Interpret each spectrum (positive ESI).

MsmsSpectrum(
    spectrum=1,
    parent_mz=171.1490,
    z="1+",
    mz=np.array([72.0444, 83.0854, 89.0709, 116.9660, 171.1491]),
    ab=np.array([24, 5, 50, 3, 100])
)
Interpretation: Ion C9H19N2O+, likely [M+H]+ of C9H18N2O; structure open. It comes off at 3.4 min.
Chance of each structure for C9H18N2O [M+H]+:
  3-Cyclohexyl-1,1-dimethylurea, CN(C)C(=O)NC1CCCCC1 (0.28)
  other (0.72)
Peaks:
  171.1491 C9H19N2O+ precursor
  89.0709 C3H9N2O+ loss of C6H10
  83.0854 C6H11+ loss of C3H8N2O
  72.0444 C3H6NO+ loss of C6H13N

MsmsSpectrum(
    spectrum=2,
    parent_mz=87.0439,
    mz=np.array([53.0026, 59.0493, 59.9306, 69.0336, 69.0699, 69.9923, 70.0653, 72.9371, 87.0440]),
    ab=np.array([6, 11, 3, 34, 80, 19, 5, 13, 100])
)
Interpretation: Ion formula C4H7O2+; adduct and structure open. A better scan would help confirm this. It comes off at 3.4 min.

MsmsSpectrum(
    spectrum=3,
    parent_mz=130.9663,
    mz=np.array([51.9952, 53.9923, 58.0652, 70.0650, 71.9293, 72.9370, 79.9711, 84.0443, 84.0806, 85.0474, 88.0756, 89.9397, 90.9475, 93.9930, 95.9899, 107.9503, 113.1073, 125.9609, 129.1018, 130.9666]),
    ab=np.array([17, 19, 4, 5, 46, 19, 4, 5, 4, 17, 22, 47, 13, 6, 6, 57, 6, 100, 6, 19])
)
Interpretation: Reads as iron adduct ion (FeC2H5NO2+). It comes off at 3.4 min.

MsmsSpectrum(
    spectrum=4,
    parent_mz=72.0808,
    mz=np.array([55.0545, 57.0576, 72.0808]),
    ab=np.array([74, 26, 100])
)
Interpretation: Ion C4H10N+, likely [M+H]+ of C4H9N; structure open. It comes off at 3.4 min.
Chance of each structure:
  Pyrrolidine, C1CCNC1 as [M+H]+ (0.19)
  1-amino-2-methylpropan-2-ol, CC(C)(O)CN as [M+H-H2O]+ (0.05)
  other (0.76)
Peaks:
  72.0808 C4H10N+ precursor
  55.0545 C4H7+ loss of NH3

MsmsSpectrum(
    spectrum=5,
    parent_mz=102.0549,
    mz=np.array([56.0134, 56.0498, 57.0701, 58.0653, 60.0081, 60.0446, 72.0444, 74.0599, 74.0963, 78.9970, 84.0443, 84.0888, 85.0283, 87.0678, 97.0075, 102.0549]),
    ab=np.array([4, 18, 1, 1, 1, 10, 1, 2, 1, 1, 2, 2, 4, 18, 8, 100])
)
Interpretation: Ion formula C4H8NO2+; adduct and structure open. It comes off at 3.4 min.
Peaks:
  102.0549 C4H8NO2+ precursor
  85.0283 C4H5O2+ loss of NH3
  84.0443 C4H6NO+ loss of H2O
  74.0599 C3H8NO+ loss of CO
  72.0444 C3H6NO+ loss of CH2O
  60.0446 C2H6NO+ loss of C2H2O
  60.0081 CH2NO2+ loss of C3H6
  58.0653 C3H8N+ loss of CO2
  56.0498 C3H6N+ loss of CH2O2
  56.0134 C2H2NO+ loss of C2H6O

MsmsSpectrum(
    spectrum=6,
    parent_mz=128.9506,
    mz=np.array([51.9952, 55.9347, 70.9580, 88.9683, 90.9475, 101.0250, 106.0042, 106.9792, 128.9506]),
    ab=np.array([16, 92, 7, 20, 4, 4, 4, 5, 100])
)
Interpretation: Likely inorganic or metal-containing ion. It comes off at 3.4 min.

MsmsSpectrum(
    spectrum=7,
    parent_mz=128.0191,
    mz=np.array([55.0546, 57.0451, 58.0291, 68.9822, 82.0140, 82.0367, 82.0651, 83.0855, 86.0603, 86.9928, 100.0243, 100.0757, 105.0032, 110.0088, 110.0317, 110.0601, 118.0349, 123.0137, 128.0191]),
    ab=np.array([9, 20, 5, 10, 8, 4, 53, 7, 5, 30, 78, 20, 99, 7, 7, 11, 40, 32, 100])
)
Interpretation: Reads as magnesium adduct ion (MgC3H6NO3+). It comes off at 3.4 min.

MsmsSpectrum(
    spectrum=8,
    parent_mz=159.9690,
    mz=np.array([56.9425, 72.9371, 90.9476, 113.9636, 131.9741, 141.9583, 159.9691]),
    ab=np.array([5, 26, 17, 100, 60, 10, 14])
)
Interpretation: Likely inorganic or metal-containing ion. It comes off at 3.5 min.

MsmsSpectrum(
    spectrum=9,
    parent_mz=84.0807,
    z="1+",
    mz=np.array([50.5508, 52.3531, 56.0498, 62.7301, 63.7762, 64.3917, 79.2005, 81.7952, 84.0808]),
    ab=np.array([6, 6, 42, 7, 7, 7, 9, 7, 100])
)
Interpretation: Ion formula C5H10N+; adduct and structure open. A better scan would help confirm this. It comes off at 3.5 min.

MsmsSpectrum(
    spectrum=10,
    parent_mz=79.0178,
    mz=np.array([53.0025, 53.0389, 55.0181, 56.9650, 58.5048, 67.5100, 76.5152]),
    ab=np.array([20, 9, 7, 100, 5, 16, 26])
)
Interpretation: Ion formula C5H3O+; adduct and structure open. May be an in-source fragment. Much of the strong signal is not assigned to this ion. It comes off at 3.5 min.

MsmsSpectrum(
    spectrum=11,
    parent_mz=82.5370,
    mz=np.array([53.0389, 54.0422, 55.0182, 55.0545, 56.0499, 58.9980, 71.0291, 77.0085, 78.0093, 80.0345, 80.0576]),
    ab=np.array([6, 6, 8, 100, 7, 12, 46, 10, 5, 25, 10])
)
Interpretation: No confident formula. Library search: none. It comes off at 3.5 min.

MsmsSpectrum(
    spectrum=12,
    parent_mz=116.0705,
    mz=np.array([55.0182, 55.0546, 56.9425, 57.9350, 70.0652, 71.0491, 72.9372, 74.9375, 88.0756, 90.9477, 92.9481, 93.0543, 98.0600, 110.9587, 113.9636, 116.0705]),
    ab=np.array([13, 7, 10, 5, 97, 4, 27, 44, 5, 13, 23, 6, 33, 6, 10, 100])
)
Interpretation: [M+H]+ of C5H9NO2, probably Proline, O=C(O)C1CCCN1. Class: Carboxylic acids and derivatives. It comes off at 3.5 min.
Chance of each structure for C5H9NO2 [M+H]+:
  Proline, O=C(O)C1CCCN1 (0.80)
  other (0.20)
Peaks:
  116.0705 C5H10NO2+ precursor
  98.0600 C5H8NO+ loss of H2O
  88.0756 C4H10NO+ loss of CO
  71.0491 C4H7O+ loss of CH3NO
  70.0652 C4H8N+ pyrrolinium (proline/pyrrolidine immonium)
  55.0546 C4H7+ loss of CH3NO2
  55.0182 C3H3O+ loss of C2H7NO

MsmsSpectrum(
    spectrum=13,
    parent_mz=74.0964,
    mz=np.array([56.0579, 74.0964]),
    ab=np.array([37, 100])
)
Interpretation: Ion formula C4H12N+; adduct and structure open. It comes off at 3.5 min.

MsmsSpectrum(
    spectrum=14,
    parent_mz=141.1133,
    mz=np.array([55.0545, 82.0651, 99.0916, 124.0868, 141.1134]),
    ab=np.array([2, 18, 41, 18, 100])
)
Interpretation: Tentatively 2-(4-cyanobutyl)guanidine, N#CCCCCN=C(N)N (C6H12N4, [M+H]+). It comes off at 3.5 min.
Chance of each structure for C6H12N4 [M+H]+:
  2-(4-cyanobutyl)guanidine, N#CCCCCN=C(N)N (0.53)
  other (0.47)
Peaks:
  141.1134 C6H13N4+ precursor
  124.0868 C6H10N3+ loss of NH3
  99.0916 C5H11N2+ loss of CH2N2
  82.0651 C5H8N+ loss of CH5N3
  55.0545 C4H7+ loss of C2H6N4

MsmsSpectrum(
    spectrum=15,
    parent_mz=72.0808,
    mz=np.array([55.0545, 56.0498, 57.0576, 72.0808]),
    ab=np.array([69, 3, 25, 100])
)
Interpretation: Ion C4H10N+, likely [M+H]+ of C4H9N; structure open. It comes off at 3.5 min.
Chance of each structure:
  Pyrrolidine, C1CCNC1 as [M+H]+ (0.38)
  1-amino-2-methylpropan-2-ol, CC(C)(O)CN as [M+H-H2O]+ (0.05)
  other (0.57)
Peaks:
  72.0808 C4H10N+ precursor
  56.0498 C3H6N+ loss of CH4
  55.0545 C4H7+ loss of NH3

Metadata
Source: Homo sapiens
Run details: method: LC-MS/MS positive, data-dependent MS2 setting IE0; material: serum
Title: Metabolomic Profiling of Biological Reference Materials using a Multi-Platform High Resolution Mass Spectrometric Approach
